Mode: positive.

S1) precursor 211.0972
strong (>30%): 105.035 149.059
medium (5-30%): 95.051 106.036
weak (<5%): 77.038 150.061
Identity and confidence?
[M+H]+ of C11H14O4, probably 2-(2-Hydroxyethoxy)ethyl benzoate, O=C(OCCOCCO)c1ccccc1. Elutes at 117 s.
Structure candidates for C11H14O4 [M+H]+, most likely first: 2-(2-Hydroxyethoxy)ethyl benzoate, O=C(OCCOCCO)c1ccccc1 (0.75) | something else (0.25)
Peak assignments: 77.038: C6H5+ phenyl | 95.051: C6H7O+ | 105.035: C7H5O+ benzoyl | 149.059: C9H9O2+ (piece *CCOC(=O)c1ccccc1)

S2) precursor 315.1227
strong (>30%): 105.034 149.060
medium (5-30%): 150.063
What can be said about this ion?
Tentatively Diethylene glycol dibenzoate, O=C(OCCOCCOC(=O)c1ccccc1)c1ccccc1 (C18H18O5, [M+H]+). Elutes at 128 s.
Structure candidates for C18H18O5 [M+H]+, most likely first: Diethylene glycol dibenzoate, O=C(OCCOCCOC(=O)c1ccccc1)c1ccccc1 (0.56) | something else (0.44)
Peak assignments: 105.034: C7H5O+ | 149.060: C9H9O2+

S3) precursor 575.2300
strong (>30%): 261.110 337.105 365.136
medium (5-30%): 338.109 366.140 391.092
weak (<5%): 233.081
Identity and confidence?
C31H36NaO9+; most likely C31H36O9 as [M+Na]+. No structure assigned. Elutes at 134 s.

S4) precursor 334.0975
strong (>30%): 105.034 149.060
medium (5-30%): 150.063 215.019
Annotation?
No annotation. Elutes at 147 s.

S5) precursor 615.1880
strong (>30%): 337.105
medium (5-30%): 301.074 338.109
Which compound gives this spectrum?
Ion formula probably C26H40NaO11S2+. This ion alone may not settle the call. Elutes at 158 s.

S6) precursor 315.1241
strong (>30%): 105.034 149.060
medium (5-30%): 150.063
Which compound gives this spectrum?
[M+H]+ of C18H18O5; probably Diethylene glycol dibenzoate, O=C(OCCOCCOC(=O)c1ccccc1)c1ccccc1 or a near isomer. Elutes at 159 s.
Structure candidates for C18H18O5 [M+H]+, most likely first: Diethylene glycol dibenzoate, O=C(OCCOCCOC(=O)c1ccccc1)c1ccccc1 (0.48) | something else (0.52)
Peak assignments: 105.034: C7H5O+ | 149.060: C9H9O2+

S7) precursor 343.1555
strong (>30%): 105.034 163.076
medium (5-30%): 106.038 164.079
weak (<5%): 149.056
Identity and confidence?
Tentatively Di(propylene glycol) dibenzoate, CC(COCC(C)OC(=O)c1ccccc1)OC(=O)c1ccccc1 (C20H22O5, [M+H]+). Class: Benzene and substituted derivatives. Elutes at 166 s.
Structure candidates for C20H22O5 [M+H]+, most likely first: Di(propylene glycol) dibenzoate, CC(COCC(C)OC(=O)c1ccccc1)OC(=O)c1ccccc1 (0.61) | 2-(2-benzoyloxypropoxy)propyl benzoate, CC(COC(=O)c1ccccc1)OCC(C)OC(=O)c1ccccc1 (0.11) | 3-(3-benzoyloxypropoxy)propyl benzoate, O=C(OCCCOCCCOC(=O)c1ccccc1)c1ccccc1 (0.10) | 2-(1-benzoyloxypropan-2-yloxy)propyl benzoate, CC(COC(=O)c1ccccc1)OC(C)COC(=O)c1ccccc1 (0.09) | something else (0.09)
Peak assignments: 105.034: C7H5O+ | 163.076: C10H11O2+

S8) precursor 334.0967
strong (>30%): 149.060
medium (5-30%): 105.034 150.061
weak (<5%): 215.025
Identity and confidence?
No confident match or formula. Elutes at 179 s.

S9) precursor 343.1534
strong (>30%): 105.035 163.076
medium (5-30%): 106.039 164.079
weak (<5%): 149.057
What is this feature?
Tentatively Di(propylene glycol) dibenzoate, CC(COCC(C)OC(=O)c1ccccc1)OC(=O)c1ccccc1 (C20H22O5, [M+H]+). Elutes at 196 s.
Structure candidates for C20H22O5 [M+H]+, most likely first: Di(propylene glycol) dibenzoate, CC(COCC(C)OC(=O)c1ccccc1)OC(=O)c1ccccc1 (0.61) | 2-(2-benzoyloxypropoxy)propyl benzoate, CC(COC(=O)c1ccccc1)OCC(C)OC(=O)c1ccccc1 (0.11) | 3-(3-benzoyloxypropoxy)propyl benzoate, O=C(OCCCOCCCOC(=O)c1ccccc1)c1ccccc1 (0.10) | 2-(1-benzoyloxypropan-2-yloxy)propyl benzoate, CC(COC(=O)c1ccccc1)OC(C)COC(=O)c1ccccc1 (0.09) | something else (0.09)
Peak assignments: 105.035: C7H5O+ | 163.076: C10H11O2+

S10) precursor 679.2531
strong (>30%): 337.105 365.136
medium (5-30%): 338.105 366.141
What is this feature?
Ion formula probably C38H40NaO10+. This ion alone may not settle the call. Elutes at 201 s.

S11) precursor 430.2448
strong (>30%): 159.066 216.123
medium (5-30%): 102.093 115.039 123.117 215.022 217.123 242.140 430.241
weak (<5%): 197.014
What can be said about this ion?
[M+H]+ of C21H35NO8, probably COC(=O)CCC(=O)OCCN1C(C)(C)CC(OC(=O)CCC(=O)OC)CC1(C)C. Elutes at 206 s.
Structure candidates for C21H35NO8 [M+H]+, most likely first: COC(=O)CCC(=O)OCCN1C(C)(C)CC(OC(=O)CCC(=O)OC)CC1(C)C (0.77) | something else (0.23)
Peak assignments: 102.093: C5H12NO+ | 115.039: C5H7O3+ (piece *C(=O)CCC(=O)OC) | 123.117: C9H15+ | 159.066: C7H11O4+ (piece *CCOC(=O)CCC(=O)OC) | 216.123: C10H18NO4+ | 217.123: C14H17O2+ | 242.140: C12H20NO4+ | 430.241: C21H36NO8+ (precursor)

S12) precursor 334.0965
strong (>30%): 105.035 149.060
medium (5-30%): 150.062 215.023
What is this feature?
Unknown. Elutes at 211 s.

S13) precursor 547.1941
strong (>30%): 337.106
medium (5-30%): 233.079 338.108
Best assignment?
Candidate ion formulas, none certain: C26H31N2O11+, score 0.09. Elutes at 222 s.

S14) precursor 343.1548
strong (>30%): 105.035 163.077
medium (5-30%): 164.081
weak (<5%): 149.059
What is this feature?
Tentatively Di(propylene glycol) dibenzoate, CC(COCC(C)OC(=O)c1ccccc1)OC(=O)c1ccccc1 (C20H22O5, [M+H]+). Elutes at 229 s.
Structure candidates for C20H22O5 [M+H]+, most likely first: Di(propylene glycol) dibenzoate, CC(COCC(C)OC(=O)c1ccccc1)OC(=O)c1ccccc1 (0.61) | 2-(2-benzoyloxypropoxy)propyl benzoate, CC(COC(=O)c1ccccc1)OCC(C)OC(=O)c1ccccc1 (0.11) | 3-(3-benzoyloxypropoxy)propyl benzoate, O=C(OCCCOCCCOC(=O)c1ccccc1)c1ccccc1 (0.10) | 2-(1-benzoyloxypropan-2-yloxy)propyl benzoate, CC(COC(=O)c1ccccc1)OC(C)COC(=O)c1ccccc1 (0.09) | something else (0.09)
Peak assignments: 105.035: C7H5O+ | 149.059: C9H9O2+ | 163.077: C10H11O2+

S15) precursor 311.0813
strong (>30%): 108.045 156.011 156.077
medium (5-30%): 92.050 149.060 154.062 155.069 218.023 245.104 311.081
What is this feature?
[M+H]+ of C12H14N4O4S, probably Sulfadimethoxine, COc1cc(NS(=O)(=O)c2ccc(N)cc2)nc(OC)n1. Class: Benzene and substituted derivatives. Elutes at 232 s.
Structure candidates for C12H14N4O4S [M+H]+, most likely first: Sulfadimethoxine, COc1cc(NS(=O)(=O)c2ccc(N)cc2)nc(OC)n1 (0.79) | sulphamoprine, COc1cc(OC)nc(NS(=O)(=O)c2ccc(N)cc2)n1 (0.09) | Sulfadoxine, COc1ncnc(NS(=O)(=O)c2ccc(N)cc2)c1OC (0.05) | something else (0.07)
Peak assignments: 92.050: C6H6N+ (piece *c1ccc(N)cc1) | 108.045: C6H6NO+ | 149.060: C9H9O2+ | 154.062: C6H8N3O2+ (piece *Nc1cc(OC)nc(OC)n1) | 156.011: C6H6NO2S+ (piece *S(=O)(=O)c1ccc(N)cc1) | 156.077: C6H10N3O2+ (piece *Nc1cc(OC)nc(OC)n1) | 218.023: C6H8N3O4S+ (piece *S(=O)(=O)Nc1cc(OC)nc(OC)n1) | 245.104: C12H13N4O2+ | 311.081: C12H15N4O4S+ (precursor)

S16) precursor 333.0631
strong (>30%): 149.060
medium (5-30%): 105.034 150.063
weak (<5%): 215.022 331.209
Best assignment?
[M+Na]+ of C12H14N4O4S, probably Sulfadimethoxine, COc1cc(NS(=O)(=O)c2ccc(N)cc2)nc(OC)n1. This ion alone may not settle the call. Elutes at 232 s.
Peak assignments: 105.034: C7H5O+ | 149.060: C9H9O2+

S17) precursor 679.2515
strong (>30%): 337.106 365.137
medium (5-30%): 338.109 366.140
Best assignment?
Candidate ion formulas, none certain: C40H39O10+, score 0.13. Elutes at 232 s.

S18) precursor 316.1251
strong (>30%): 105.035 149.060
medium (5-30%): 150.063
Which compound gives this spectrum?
Tentatively Diethylene glycol dibenzoate, O=C(OCCOCCOC(=O)c1ccccc1)c1ccccc1 (C18H18O5, [M+H]+). What was isolated is the M+1 isotope of that ion. Elutes at 237 s.

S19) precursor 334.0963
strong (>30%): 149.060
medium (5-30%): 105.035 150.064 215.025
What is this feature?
Candidate ion formulas, none certain: C15H17N3O4P+, score 0.09. Elutes at 242 s.

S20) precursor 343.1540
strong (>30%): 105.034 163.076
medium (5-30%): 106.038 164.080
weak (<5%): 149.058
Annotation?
Tentatively Di(propylene glycol) dibenzoate, CC(COCC(C)OC(=O)c1ccccc1)OC(=O)c1ccccc1 (C20H22O5, [M+H]+). Class: Benzene and substituted derivatives. Elutes at 261 s.
Structure candidates for C20H22O5 [M+H]+, most likely first: Di(propylene glycol) dibenzoate, CC(COCC(C)OC(=O)c1ccccc1)OC(=O)c1ccccc1 (0.61) | 2-(2-benzoyloxypropoxy)propyl benzoate, CC(COC(=O)c1ccccc1)OCC(C)OC(=O)c1ccccc1 (0.11) | 3-(3-benzoyloxypropoxy)propyl benzoate, O=C(OCCCOCCCOC(=O)c1ccccc1)c1ccccc1 (0.10) | 2-(1-benzoyloxypropan-2-yloxy)propyl benzoate, CC(COC(=O)c1ccccc1)OC(C)COC(=O)c1ccccc1 (0.09) | something else (0.09)
Peak assignments: 105.034: C7H5O+ | 163.076: C10H11O2+

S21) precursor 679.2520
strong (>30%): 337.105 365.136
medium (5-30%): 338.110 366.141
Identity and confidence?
Candidate ion formulas, none certain: C40H39O10+, score 0.17. Elutes at 265 s.

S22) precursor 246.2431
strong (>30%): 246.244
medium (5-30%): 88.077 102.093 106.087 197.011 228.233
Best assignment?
C14H32NO2+; most likely C14H31NO2 as [M+H]+. No structure assigned. Elutes at 274 s.
Structure candidates, most likely first: 2-[decyl(2-hydroxyethyl)amino]ethanol, CCCCCCCCCCN(CCO)CCO as [M+H]+ (0.37) | Myristic acid, CCCCCCCCCCCCCC(=O)O as [M+NH4]+ (0.11) | something else (0.52)
Peak assignments: 88.077: C4H10NO+ | 102.093: C5H12NO+ | 106.087: C4H12NO2+ | 228.233: C14H30NO+ | 246.244: C14H32NO2+ (precursor)

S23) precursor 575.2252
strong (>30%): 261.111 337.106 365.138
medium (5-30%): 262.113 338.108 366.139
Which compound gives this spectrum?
Ion formula probably C31H36NaO9+. Elutes at 278 s.

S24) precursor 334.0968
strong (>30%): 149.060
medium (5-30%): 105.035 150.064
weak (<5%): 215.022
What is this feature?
Unassigned. Elutes at 284 s.

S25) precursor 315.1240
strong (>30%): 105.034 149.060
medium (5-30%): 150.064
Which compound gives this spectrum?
Tentatively Diethylene glycol dibenzoate, O=C(OCCOCCOC(=O)c1ccccc1)c1ccccc1 (C18H18O5, [M+H]+). Elutes at 290 s.
Structure candidates for C18H18O5 [M+H]+, most likely first: Diethylene glycol dibenzoate, O=C(OCCOCCOC(=O)c1ccccc1)c1ccccc1 (0.56) | something else (0.44)
Peak assignments: 105.034: C7H5O+ | 149.060: C9H9O2+

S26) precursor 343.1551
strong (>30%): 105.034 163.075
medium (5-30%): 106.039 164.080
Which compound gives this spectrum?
Tentatively Di(propylene glycol) dibenzoate, CC(COCC(C)OC(=O)c1ccccc1)OC(=O)c1ccccc1 (C20H22O5, [M+H]+). Class: Benzene and substituted derivatives. Elutes at 292 s.
Structure candidates for C20H22O5 [M+H]+, most likely first: Di(propylene glycol) dibenzoate, CC(COCC(C)OC(=O)c1ccccc1)OC(=O)c1ccccc1 (0.61) | 2-(2-benzoyloxypropoxy)propyl benzoate, CC(COC(=O)c1ccccc1)OCC(C)OC(=O)c1ccccc1 (0.11) | 3-(3-benzoyloxypropoxy)propyl benzoate, O=C(OCCCOCCCOC(=O)c1ccccc1)c1ccccc1 (0.10) | 2-(1-benzoyloxypropan-2-yloxy)propyl benzoate, CC(COC(=O)c1ccccc1)OC(C)COC(=O)c1ccccc1 (0.09) | something else (0.09)
Peak assignments: 105.034: C7H5O+ | 163.075: C10H11O2+

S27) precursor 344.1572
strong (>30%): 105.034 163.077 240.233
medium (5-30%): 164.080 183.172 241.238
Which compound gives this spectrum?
Ion formula probably C20H23O5+. What was isolated is the M+1 isotope of that ion. Elutes at 311 s.

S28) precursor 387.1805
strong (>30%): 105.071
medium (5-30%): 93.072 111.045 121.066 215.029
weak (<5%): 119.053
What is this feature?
Tentatively Cc1ccc(C2OC3COC(c4ccc(C)cc4)OC3C(C(O)CO)O2)cc1 (C22H26O6, [M+H]+). Elutes at 317 s.
Structure candidates for C22H26O6 [M+H]+, most likely first: Cc1ccc(C2OC3COC(c4ccc(C)cc4)OC3C(C(O)CO)O2)cc1 (0.65) | Cc1ccccc1C1OC2COC(c3ccccc3C)OC2C(C(O)CO)O1 (0.03) | something else (0.32)
Peak assignments: 105.071: C8H9+ | 111.045: C6H7O2+ | 121.066: C8H9O+

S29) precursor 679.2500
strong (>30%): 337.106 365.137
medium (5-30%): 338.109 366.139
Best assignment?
Candidate ion formulas, none certain: C29H43O18+, score 0.10. Elutes at 328 s.

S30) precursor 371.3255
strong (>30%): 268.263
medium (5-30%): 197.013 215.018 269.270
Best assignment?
Ion formula probably C21H43N2O3+. A better scan would help confirm this. Elutes at 349 s.
Peak assignments: 268.263: C17H34NO+

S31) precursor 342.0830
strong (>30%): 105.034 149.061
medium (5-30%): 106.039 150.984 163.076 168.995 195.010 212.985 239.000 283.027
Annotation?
Reads as calcium adduct ion (CaC17H19N2OCl+). Elutes at 360 s.

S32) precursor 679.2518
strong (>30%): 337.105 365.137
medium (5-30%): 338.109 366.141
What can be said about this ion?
Candidate ion formulas, none certain: C40H39O10+, score 0.16. Elutes at 363 s.

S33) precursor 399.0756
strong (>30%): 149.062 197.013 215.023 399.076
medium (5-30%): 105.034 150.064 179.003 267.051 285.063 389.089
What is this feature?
Candidate ion formulas, none certain: C18H15N4O5S+, score 0.10. Elutes at 365 s.

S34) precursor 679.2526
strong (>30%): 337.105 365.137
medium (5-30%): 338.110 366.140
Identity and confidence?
Candidate ion formulas, none certain: C40H39O10+, score 0.19. Elutes at 405 s.

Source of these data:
Acquired on: maXis
Run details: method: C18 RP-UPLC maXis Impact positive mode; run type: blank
